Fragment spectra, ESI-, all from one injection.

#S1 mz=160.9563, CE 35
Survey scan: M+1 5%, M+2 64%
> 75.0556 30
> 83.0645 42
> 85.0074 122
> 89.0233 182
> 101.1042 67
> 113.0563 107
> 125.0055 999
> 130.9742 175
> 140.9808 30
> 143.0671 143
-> The ion is C6H3Cl2O-. Possibly formed in the source. Much of the strong signal is not assigned to this ion. tR 2464 s.

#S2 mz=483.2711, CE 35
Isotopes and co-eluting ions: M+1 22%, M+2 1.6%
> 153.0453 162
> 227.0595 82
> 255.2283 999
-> Tentative composition C22H44O9P-. Much of the strong signal is not assigned to this ion. tR 2464 s.

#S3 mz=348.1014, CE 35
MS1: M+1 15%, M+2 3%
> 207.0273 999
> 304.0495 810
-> [M-H]- of C16H19N3O4S; a weak lead is Ampicillin, CC1(C)SC2C(NC(=O)C(N)c3ccccc3)C(=O)N2C1C(=O)O or something close to it. This scan alone may not settle the call. (p = 0.68). tR 2465 s.
Structure candidates for C16H19N3O4S [M-H]-, most likely first: Ampicillin, CC1(C)SC2C(NC(=O)C(N)c3ccccc3)C(=O)N2C1C(=O)O, p=68%; Penicillin T, CC1(C)SC2C(NC(=O)Cc3ccc(N)cc3)C(=O)N2C1C(=O)O, p=3%; none of these, p=29%

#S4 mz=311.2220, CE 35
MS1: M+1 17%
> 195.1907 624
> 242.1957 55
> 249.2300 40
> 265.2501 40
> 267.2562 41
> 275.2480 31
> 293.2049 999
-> The ion is C18H31O4-. This scan alone may not settle the call. Much of the strong signal is not assigned to this ion. tR 2465 s.

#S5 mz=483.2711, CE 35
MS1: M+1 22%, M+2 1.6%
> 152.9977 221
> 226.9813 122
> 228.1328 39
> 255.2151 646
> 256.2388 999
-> A weak lead: LPG 16:0, C22H45O9P, [M-H]-. This scan alone may not settle the call. (p = 0.65). tR 2465 s.

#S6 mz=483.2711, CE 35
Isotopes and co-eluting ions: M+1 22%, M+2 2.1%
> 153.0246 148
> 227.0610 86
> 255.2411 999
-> Tentative composition C22H44O9P-. This scan alone may not settle the call. Much of the strong signal is not assigned to this ion. tR 2466 s.

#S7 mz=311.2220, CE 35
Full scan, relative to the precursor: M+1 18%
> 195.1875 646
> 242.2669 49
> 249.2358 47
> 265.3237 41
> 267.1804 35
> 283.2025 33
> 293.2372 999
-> Tentative composition C18H31O4-. This scan alone may not settle the call. Much of the strong signal is not assigned to this ion. tR 2466 s.

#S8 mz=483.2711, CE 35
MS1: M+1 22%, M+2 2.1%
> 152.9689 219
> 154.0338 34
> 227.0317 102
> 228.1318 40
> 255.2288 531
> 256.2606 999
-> Tentative composition C22H44O9P-. Much of the strong signal is not assigned to this ion. tR 2467 s.

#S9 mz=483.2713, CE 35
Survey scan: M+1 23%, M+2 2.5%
> 153.0247 149
> 227.1042 81 <C8H20O5P->
> 255.2348 999 <C16H31O2->
-> Likely the lipid LPG 16:0 (C22H45O9P, [M-H]-). (p = 0.72). tR 2468 s.

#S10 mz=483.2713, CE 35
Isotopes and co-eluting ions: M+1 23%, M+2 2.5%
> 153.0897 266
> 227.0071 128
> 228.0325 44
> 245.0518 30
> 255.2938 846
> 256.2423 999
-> Tentative composition C22H44O9P-. This scan alone may not settle the call. tR 2469 s.

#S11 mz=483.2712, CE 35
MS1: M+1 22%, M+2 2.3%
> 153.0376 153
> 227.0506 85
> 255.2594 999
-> Tentative composition C22H44O9P-. This scan alone may not settle the call. Much of the strong signal is not assigned to this ion. tR 2469 s.

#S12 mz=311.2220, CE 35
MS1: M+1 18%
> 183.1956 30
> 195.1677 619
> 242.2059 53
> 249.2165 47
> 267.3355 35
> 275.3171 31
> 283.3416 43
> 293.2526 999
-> The ion is C18H31O4-. This scan alone may not settle the call. Much of the strong signal is not assigned to this ion. tR 2470 s.

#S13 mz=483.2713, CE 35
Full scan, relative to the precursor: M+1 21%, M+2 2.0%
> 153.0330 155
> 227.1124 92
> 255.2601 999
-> Tentative composition C22H44O9P-. This scan alone may not settle the call. Much of the strong signal is not assigned to this ion. tR 2471 s.

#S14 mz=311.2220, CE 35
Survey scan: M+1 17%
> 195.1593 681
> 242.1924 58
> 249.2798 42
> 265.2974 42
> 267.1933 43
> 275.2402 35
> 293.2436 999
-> The ion is C18H31O4-. This scan alone may not settle the call. Much of the strong signal is not assigned to this ion. tR 2471 s.

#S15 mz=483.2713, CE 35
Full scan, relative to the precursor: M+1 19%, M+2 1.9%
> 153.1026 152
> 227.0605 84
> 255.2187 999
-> Tentative composition C22H44O9P-. This scan alone may not settle the call. Much of the strong signal is not assigned to this ion. tR 2473 s.

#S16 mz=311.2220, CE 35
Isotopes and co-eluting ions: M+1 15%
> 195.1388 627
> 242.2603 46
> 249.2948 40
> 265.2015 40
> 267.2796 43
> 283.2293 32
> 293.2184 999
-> The ion is C18H31O4-. Much of the strong signal is not assigned to this ion. tR 2473 s.

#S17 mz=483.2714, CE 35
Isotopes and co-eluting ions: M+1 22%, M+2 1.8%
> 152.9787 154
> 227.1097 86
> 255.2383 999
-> Tentative composition C22H44O9P-. Much of the strong signal is not assigned to this ion. tR 2474 s.

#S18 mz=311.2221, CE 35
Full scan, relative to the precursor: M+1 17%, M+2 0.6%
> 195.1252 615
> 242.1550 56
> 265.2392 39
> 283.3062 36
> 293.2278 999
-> The ion is C18H31O4-. This scan alone may not settle the call. Much of the strong signal is not assigned to this ion. tR 2475 s.

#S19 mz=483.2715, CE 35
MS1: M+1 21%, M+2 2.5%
> 153.0111 141
> 227.1192 80
> 255.2346 999 <C16H31O2->
-> A weak lead: LPG 16:0, C22H45O9P, [M-H]-. (p = 0.65). tR 2476 s.

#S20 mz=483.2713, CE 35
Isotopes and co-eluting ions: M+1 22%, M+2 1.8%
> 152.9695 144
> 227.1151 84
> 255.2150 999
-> Tentative composition C22H44O9P-. This scan alone may not settle the call. Much of the strong signal is not assigned to this ion. tR 2478 s.

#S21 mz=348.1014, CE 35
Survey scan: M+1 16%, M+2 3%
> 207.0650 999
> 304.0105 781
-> [M-H]- of C16H19N3O4S; a weak lead is Ampicillin, CC1(C)SC2C(NC(=O)C(N)c3ccccc3)C(=O)N2C1C(=O)O or something close to it. (p = 0.64). tR 2479 s.
Structure candidates for C16H19N3O4S [M-H]-, most likely first: Ampicillin, CC1(C)SC2C(NC(=O)C(N)c3ccccc3)C(=O)N2C1C(=O)O, p=32%; none of these, p=68%

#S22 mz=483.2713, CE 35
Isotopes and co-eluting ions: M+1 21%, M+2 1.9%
> 153.0278 159
> 227.1377 91
> 255.2336 999 <C16H31O2->
-> Likely the lipid LPG 16:0 (C22H45O9P, [M-H]-). (p = 0.71). tR 2480 s.

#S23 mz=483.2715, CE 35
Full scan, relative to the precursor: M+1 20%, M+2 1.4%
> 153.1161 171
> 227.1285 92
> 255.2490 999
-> Tentative composition C22H44O9P-. This scan alone may not settle the call. Much of the strong signal is not assigned to this ion. tR 2482 s.

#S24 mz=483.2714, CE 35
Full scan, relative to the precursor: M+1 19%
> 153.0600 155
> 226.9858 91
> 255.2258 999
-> Tentative composition C22H44O9P-. This scan alone may not settle the call. (p = 0.70). tR 2483 s.

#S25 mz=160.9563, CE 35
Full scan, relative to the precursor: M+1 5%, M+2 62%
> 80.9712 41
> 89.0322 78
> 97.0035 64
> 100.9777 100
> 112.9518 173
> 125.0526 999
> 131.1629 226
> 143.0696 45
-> Tentative composition C6H3Cl2O-. This scan alone may not settle the call. Much of the strong signal is not assigned to this ion. tR 2484 s.

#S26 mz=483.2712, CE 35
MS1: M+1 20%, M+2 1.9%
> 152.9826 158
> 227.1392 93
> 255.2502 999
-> Tentative composition C22H44O9P-. This scan alone may not settle the call. Much of the strong signal is not assigned to this ion. tR 2485 s.

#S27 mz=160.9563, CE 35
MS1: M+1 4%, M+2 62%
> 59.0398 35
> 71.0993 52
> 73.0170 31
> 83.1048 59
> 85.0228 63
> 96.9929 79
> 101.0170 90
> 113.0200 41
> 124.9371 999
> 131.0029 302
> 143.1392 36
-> Tentative composition C6H3Cl2O-. This scan alone may not settle the call. tR 2486 s.

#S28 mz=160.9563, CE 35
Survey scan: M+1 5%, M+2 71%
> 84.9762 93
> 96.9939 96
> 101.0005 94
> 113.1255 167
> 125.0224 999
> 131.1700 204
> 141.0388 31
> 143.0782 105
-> Tentative composition C6H3Cl2O-. This scan alone may not settle the call. Much of the strong signal is not assigned to this ion. tR 2487 s.

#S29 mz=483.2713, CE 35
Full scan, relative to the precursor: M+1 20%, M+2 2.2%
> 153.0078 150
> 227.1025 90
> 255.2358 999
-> Tentative composition C22H44O9P-. This scan alone may not settle the call. Much of the strong signal is not assigned to this ion. tR 2487 s.

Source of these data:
Listed for the study as a whole: Jatropha curcas, blank sample
MS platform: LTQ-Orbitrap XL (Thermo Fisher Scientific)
Sample metadata: dev stage: stage 2; tissue: fruit; organism: Jatropha curcas
Project: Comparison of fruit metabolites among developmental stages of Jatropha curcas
